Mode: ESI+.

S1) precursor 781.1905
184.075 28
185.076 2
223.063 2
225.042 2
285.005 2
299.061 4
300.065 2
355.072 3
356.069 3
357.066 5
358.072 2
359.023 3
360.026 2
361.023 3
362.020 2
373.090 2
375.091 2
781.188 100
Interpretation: Likely siloxane background ion. This scan alone may not settle the call. RT = 8.9 min

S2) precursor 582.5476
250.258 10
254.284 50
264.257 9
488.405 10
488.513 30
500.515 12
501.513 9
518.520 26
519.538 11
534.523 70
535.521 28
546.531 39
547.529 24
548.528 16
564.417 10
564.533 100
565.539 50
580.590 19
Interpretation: Losses from the precursor: 2 H2O to 546.531. C36H72NO4+; most likely C36H71NO4 as [M+H]+. No structure assigned. This scan alone may not settle the call. RT = 8.6 min

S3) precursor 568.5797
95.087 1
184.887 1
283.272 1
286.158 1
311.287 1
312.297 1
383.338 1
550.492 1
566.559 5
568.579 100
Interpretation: Likely inorganic or metal-containing ion. This scan alone may not settle the call. RT = 8.9 min

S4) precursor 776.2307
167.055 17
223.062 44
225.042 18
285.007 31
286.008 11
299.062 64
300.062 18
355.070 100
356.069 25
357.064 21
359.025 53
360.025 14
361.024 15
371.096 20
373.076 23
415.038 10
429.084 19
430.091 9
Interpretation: Likely siloxane background ion. RT = 8.9 min

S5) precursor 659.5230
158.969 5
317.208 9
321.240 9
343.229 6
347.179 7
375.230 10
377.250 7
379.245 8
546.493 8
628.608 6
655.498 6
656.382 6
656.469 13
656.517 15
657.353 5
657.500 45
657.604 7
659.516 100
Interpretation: Best ion formula, uncertain: C39H72NaO6+. This scan alone may not settle the call. RT = 9.1 min

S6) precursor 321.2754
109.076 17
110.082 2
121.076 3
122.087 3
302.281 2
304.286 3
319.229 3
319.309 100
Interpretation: Best ion formula, uncertain: C19H38NaO2+. Another ion of the same compound would help confirm this. Much of the strong signal is not assigned to this ion. RT = 8.7 min

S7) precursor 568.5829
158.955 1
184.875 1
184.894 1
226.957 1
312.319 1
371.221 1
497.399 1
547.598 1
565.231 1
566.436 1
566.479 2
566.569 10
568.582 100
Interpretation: Likely inorganic or metal-containing ion. This scan alone may not settle the call. RT = 8.8 min

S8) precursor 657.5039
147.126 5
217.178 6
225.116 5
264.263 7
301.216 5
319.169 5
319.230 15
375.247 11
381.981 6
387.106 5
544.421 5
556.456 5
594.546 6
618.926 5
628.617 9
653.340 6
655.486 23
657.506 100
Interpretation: Best ion formula, uncertain: C39H70NaO6+. This scan alone may not settle the call. RT = 9.0 min

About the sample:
Source given for the study: animalia
Acquired on: maXis
Preparation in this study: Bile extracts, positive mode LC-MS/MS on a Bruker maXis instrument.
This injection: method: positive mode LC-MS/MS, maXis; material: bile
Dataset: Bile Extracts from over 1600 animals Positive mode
